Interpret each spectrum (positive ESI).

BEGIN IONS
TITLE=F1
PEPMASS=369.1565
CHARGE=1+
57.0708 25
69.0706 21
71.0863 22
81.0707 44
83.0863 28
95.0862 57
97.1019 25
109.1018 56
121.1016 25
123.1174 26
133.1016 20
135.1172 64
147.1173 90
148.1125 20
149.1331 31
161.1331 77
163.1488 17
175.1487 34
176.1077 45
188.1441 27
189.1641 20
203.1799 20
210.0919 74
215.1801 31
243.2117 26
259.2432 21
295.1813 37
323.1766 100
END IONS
Small ions: 163.1488 C12H19+, 161.1331 C12H17+, 149.1331 C11H17+, 148.1125 C10H14N+, 147.1173 C11H15+, 135.1172 C10H15+, 133.1016 C10H13+, 123.1174 C9H15+, 121.1016 C9H13+, 109.1018 C8H13+, 97.1019 C7H13+, 95.0862 C7H11+, 83.0863 C6H11+, 81.0707 C6H9+, 71.0863 C5H11+, 69.0706 C5H9+. No confident formula. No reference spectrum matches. Observed at 12.9 min.

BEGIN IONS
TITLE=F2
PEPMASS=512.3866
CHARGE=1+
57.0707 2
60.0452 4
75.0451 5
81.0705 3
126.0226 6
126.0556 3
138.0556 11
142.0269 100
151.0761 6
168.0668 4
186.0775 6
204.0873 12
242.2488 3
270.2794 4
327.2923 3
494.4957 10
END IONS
Tentative composition C29H55NO4P+. (p = 0.67). Observed at 12.9 min.
Fragment ions: 270.2794 C17H36NO+ | 142.0269 C2H9NO4P+

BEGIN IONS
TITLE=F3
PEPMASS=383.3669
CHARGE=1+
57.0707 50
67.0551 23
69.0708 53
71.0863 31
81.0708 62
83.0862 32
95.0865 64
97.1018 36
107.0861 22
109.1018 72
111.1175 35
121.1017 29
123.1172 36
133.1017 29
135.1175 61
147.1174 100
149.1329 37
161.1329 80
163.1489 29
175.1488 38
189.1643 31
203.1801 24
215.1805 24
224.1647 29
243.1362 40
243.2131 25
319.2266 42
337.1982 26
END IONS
Ranked ion formulas (unconfirmed): C28H47+ (87% of fragment height). Under C28H47+: assigned ions: 215.1805 C16H23+, 203.1801 C15H23+, 189.1643 C14H21+, 175.1488 C13H19+, 163.1489 C12H19+, 161.1329 C12H17+, 149.1329 C11H17+, 147.1174 C11H15+, 135.1175 C10H15+, 133.1017 C10H13+, 123.1172 C9H15+, 121.1017 C9H13+, 111.1175 C8H15+, 109.1018 C8H13+, 107.0861 C8H11+, 97.1018 C7H13+, 95.0865 C7H11+, 83.0862 C6H11+, 81.0708 C6H9+, 71.0863 C5H11+, 69.0708 C5H9+, 67.0551 C5H7+, 57.0707 C4H9+. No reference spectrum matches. Observed at 12.9 min.

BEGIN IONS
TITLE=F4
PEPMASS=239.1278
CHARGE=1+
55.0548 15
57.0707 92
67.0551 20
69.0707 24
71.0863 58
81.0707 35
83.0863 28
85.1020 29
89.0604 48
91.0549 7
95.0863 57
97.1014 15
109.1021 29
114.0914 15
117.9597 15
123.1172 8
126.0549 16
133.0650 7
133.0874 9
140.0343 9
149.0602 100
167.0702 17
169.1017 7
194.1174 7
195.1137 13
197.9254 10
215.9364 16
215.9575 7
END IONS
Tentative composition C13H19O4+. This spectrum alone may not be enough to confirm it. (p = 0.64). Observed at 12.9 min.
Fragment ions: 167.0702 C9H11O3+ (C4H8O lost) | 149.0602 C9H9O2+ (C4H10O2 lost) | 133.0874 C6H13O3+ | 133.0650 C9H9O+ | 123.1172 C9H15+ | 109.1021 C8H13+ | 97.1014 C7H13+ | 95.0863 C7H11+ | 91.0549 C7H7+ | 89.0604 C4H9O2+ | 85.1020 C6H13+ | 83.0863 C6H11+ | 81.0707 C6H9+ | 71.0863 C5H11+ | 69.0707 C5H9+ | 67.0551 C5H7+ | 57.0707 C4H9+ | 55.0548 C4H7+

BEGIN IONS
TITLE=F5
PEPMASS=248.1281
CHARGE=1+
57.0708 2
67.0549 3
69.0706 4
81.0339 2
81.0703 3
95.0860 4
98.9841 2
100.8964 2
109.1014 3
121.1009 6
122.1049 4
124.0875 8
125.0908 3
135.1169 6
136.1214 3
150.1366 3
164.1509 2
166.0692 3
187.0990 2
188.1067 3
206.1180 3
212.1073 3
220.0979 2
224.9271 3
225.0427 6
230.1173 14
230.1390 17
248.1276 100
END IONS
Neutral losses: C2H4 to 220.0979, 2 H2O to 212.1073, C2H2O to 206.1180. Small ions: 135.1169 C10H15+, 124.0875 C6H10N3+, 109.1014 C8H13+, 95.0860 C7H11+, 81.0703 C6H9+, 81.0339 C5H5O+, 69.0706 C5H9+, 67.0549 C5H7+. No confident formula. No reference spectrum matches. Observed at 12.9 min.

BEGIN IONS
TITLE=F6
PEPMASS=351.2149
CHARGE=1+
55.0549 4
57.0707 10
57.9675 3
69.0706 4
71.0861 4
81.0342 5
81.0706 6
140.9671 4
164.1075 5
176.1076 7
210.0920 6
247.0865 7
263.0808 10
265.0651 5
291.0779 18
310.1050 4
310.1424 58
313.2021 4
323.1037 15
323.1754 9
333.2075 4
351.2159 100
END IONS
Small ions: 164.1075 C10H14NO+, 81.0706 C6H9+, 81.0342 C5H5O+, 71.0861 C5H11+, 69.0706 C5H9+, 57.0707 C4H9+, 55.0549 C4H7+. No confident formula. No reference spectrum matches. Observed at 12.9 min.

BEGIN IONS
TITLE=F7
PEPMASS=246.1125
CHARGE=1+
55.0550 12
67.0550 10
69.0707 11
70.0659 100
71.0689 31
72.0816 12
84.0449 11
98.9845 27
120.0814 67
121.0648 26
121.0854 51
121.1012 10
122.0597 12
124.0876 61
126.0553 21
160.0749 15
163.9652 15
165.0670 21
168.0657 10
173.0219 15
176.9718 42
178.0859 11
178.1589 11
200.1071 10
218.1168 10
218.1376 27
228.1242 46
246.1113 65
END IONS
Tentative composition C14H16NO3+. Observed at 12.9 min.

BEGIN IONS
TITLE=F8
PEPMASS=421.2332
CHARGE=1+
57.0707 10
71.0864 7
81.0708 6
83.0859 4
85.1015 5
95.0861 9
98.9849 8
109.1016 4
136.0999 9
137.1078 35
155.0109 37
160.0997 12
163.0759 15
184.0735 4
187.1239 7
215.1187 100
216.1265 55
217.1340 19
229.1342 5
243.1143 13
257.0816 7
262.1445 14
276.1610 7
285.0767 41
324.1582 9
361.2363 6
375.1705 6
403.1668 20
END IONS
Small ions: 137.1078 C8H13N2+, 95.0861 C7H11+, 81.0708 C6H9+, 71.0864 C5H11+, 57.0707 C4H9+. No confident formula. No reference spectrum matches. Observed at 12.9 min.

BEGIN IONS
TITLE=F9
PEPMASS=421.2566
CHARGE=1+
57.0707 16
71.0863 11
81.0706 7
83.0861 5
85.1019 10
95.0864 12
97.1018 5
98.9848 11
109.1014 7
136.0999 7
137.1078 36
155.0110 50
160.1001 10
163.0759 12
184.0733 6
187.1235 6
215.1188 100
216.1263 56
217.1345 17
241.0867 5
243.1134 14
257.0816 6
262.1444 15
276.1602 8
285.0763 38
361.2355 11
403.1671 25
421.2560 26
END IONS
Small ions: 137.1078 C8H13N2+, 109.1014 C8H13+, 97.1018 C7H13+, 95.0864 C7H11+, 85.1019 C6H13+, 83.0861 C6H11+, 81.0706 C6H9+, 71.0863 C5H11+, 57.0707 C4H9+. No confident formula. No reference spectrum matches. Observed at 12.9 min.

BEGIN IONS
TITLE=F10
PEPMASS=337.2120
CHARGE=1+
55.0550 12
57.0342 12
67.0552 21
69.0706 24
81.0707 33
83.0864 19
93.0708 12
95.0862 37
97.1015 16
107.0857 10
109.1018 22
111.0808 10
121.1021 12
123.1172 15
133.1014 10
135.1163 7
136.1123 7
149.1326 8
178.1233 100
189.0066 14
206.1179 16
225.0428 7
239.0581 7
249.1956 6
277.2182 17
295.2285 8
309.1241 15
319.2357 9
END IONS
Ranked ion formulas (unconfirmed): C18H29N2O4+ (86% of fragment height). If right, neutral C18H28N2O4, [M+H]+. Under C18H29N2O4+: main product ions: 206.1179 C12H16NO2+, 178.1233 C11H16NO+, 149.1326 C11H17+, 136.1123 C9H14N+, 133.1014 C10H13+, 123.1172 C9H15+, 121.1021 C9H13+, 111.0808 C7H11O+, 109.1018 C8H13+, 107.0857 C8H11+, 97.1015 C7H13+, 95.0862 C7H11+, 93.0708 C7H9+, 83.0864 C6H11+, 81.0707 C6H9+, 69.0706 C5H9+, 67.0552 C5H7+, 57.0342 C3H5O+, 55.0550 C4H7+. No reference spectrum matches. Observed at 12.9 min.

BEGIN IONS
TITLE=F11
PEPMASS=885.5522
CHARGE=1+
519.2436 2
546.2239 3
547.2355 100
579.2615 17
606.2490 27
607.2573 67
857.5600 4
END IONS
[M+H]+ of C55H72N4O6; a weak lead is Pheophytin-b, C=Cc1c(C)c2cc3nc(c4c5[nH]c(cc6nc(cc1[nH]2)C(C=O)=C6CC)c(C)c5C(=O)C4C(=O)OC)C(CCC(=O)OCC=C(C)CCCC(C)CCCC(C)CCCC(C)C)C3C or something close to it. Class: Tetrapyrroles and derivatives. (p = 0.67). Observed at 12.9 min.
Structure candidates for C55H72N4O6 [M+H]+, most likely first: 0.67 Pheophytin-b, C=Cc1c(C)c2cc3nc(c4c5[nH]c(cc6nc(cc1[nH]2)C(C=O)=C6CC)c(C)c5C(=O)C4C(=O)OC)C(CCC(=O)OCC=C(C)CCCC(C)CCCC(C)CCCC(C)C)C3C | 0.33 something else
Fragment ions: 857.5600 C54H73N4O5+ (CO lost) | 607.2573 C35H35N4O6+ | 606.2490 C35H34N4O6+• | 579.2615 C34H35N4O5+ | 547.2355 C33H31N4O4+

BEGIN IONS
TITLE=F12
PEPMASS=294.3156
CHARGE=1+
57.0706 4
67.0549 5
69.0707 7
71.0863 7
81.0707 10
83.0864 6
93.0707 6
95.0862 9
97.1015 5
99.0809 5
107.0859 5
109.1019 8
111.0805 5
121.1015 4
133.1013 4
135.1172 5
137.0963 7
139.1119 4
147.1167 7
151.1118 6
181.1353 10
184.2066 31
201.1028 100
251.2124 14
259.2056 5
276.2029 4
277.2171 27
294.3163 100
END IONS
Ion formula C20H40N+; adduct and structure open. This ion alone may not settle the call. Observed at 12.9 min.

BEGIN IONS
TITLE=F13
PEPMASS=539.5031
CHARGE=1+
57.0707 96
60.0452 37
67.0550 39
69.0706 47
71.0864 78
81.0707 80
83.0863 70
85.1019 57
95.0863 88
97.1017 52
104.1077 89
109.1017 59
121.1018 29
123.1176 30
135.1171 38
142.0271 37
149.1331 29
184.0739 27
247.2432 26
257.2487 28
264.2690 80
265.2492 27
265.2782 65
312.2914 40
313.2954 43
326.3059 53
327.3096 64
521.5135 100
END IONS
Ion formula C34H67O4+; adduct and structure open. (p = 0.98). Observed at 12.9 min.
Fragment ions: 257.2487 C16H33O2+ | 247.2432 C18H31+ | 149.1331 C11H17+ | 135.1171 C10H15+ | 123.1176 C9H15+ | 121.1018 C9H13+ | 109.1017 C8H13+ | 97.1017 C7H13+ | 95.0863 C7H11+ | 85.1019 C6H13+ | 83.0863 C6H11+ | 81.0707 C6H9+ | 71.0864 C5H11+ | 69.0706 C5H9+ | 67.0550 C5H7+ | 57.0707 C4H9+

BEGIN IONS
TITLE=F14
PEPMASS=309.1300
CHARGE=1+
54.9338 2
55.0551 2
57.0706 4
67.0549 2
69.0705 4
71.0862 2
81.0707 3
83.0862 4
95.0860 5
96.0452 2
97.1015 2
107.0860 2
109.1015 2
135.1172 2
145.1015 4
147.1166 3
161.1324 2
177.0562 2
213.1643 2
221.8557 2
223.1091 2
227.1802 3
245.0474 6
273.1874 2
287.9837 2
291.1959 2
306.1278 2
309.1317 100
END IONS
Tentative composition C14H22NaO6+. This ion alone may not settle the call. (p = 0.54). Observed at 12.9 min.
Fragment ions: 309.1317 precursor | 161.1324 C12H17+ | 147.1166 C11H15+ | 145.1015 C11H13+ | 135.1172 C10H15+ | 109.1015 C8H13+ | 107.0860 C8H11+ | 97.1015 C7H13+ | 95.0860 C7H11+ | 83.0862 C6H11+ | 81.0707 C6H9+ | 71.0862 C5H11+ | 69.0705 C5H9+ | 67.0549 C5H7+ | 57.0706 C4H9+ | 55.0551 C4H7+

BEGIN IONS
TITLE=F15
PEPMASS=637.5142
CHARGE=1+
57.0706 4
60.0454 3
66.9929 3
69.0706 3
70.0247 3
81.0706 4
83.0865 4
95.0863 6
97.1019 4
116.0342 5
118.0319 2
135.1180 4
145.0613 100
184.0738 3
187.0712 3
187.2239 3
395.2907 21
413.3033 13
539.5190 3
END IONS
Tentative composition C37H69N2O6+. This ion alone may not settle the call. (p = 0.72). Observed at 12.9 min.
Fragment ions: 413.3033 C22H41N2O5+ | 145.0613 C5H9N2O3+ | 116.0342 C4H6NO3+ | 97.1019 C7H13+ | 95.0863 C7H11+ | 57.0706 C4H9+

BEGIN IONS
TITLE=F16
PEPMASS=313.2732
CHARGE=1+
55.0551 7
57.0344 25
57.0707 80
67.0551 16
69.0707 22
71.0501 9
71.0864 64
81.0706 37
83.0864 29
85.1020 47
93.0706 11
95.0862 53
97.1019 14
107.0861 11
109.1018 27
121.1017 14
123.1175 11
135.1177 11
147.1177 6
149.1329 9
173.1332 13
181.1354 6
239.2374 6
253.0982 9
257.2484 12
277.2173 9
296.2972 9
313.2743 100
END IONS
Probably MG 16:0, C19H38O4, as [M+H-H2O]+. (p = 0.82). Observed at 12.9 min.
Fragment ions: 313.2743 precursor | 257.2484 C16H33O2+ (C3H4O lost) | 239.2374 C16H31O+ (C3H6O2 lost) | 149.1329 C11H17+ | 147.1177 C11H15+ | 135.1177 C10H15+ | 123.1175 C9H15+ | 121.1017 C9H13+ | 109.1018 C8H13+ | 107.0861 C8H11+ | 97.1019 C7H13+ | 95.0862 C7H11+ | 93.0706 C7H9+ | 85.1020 C6H13+ | 83.0864 C6H11+ | 81.0706 C6H9+ | 71.0864 C5H11+ | 71.0501 C4H7O+ | 69.0707 C5H9+ | 67.0551 C5H7+ | 57.0707 C4H9+ | 57.0344 C3H5O+ | 55.0551 C4H7+

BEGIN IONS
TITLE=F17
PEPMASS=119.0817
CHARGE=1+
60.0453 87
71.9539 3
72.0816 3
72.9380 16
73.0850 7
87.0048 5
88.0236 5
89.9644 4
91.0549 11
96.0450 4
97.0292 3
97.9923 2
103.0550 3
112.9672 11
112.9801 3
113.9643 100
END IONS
Tentative composition C4H11N2O2+. This spectrum alone may not be enough to confirm it. Some main peaks are unassigned, so the spectrum may be mixed. Observed at 12.9 min.

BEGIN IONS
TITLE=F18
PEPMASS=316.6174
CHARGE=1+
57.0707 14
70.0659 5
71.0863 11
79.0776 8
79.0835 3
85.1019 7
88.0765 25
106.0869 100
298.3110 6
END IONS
Small ions: 106.0869 C4H12NO2+, 88.0765 C4H10NO+, 85.1019 C6H13+, 71.0863 C5H11+, 70.0659 C4H8N+. No confident formula. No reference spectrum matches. Observed at 12.9 min.

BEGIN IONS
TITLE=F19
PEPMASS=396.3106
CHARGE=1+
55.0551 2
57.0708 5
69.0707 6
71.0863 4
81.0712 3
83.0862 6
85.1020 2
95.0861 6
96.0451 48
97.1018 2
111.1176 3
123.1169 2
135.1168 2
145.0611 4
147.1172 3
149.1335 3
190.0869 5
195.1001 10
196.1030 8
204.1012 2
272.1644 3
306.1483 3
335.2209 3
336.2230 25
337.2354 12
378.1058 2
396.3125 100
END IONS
Small ions: 149.1335 C11H17+, 147.1172 C11H15+, 145.0611 C5H9N2O3+, 111.1176 C8H15+, 97.1018 C7H13+, 96.0451 C5H6NO+, 95.0861 C7H11+, 83.0862 C6H11+, 71.0863 C5H11+, 69.0707 C5H9+. No confident formula. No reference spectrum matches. Observed at 12.9 min.

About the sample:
Source given for the study: cereal vinegar sediment (food)
Mass spectrometer: Q Exactive HF-X
Preparation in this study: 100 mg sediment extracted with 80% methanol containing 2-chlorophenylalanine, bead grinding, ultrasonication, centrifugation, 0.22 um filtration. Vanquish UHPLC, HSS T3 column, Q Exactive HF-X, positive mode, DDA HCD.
Study design: Untargeted LC-MS/MS profiling of the metabolite composition of cereal vinegar sediment, a precipitate from traditional grain vinegar. Runs are replicate extracts of the same sediment in positive mode; the hepatoprotective mouse study is not part of these runs.
Extract: 80% methanol
Method: positive mode, HSS T3, Q Exactive HF-X
Material: cereal vinegar sediment
Dataset: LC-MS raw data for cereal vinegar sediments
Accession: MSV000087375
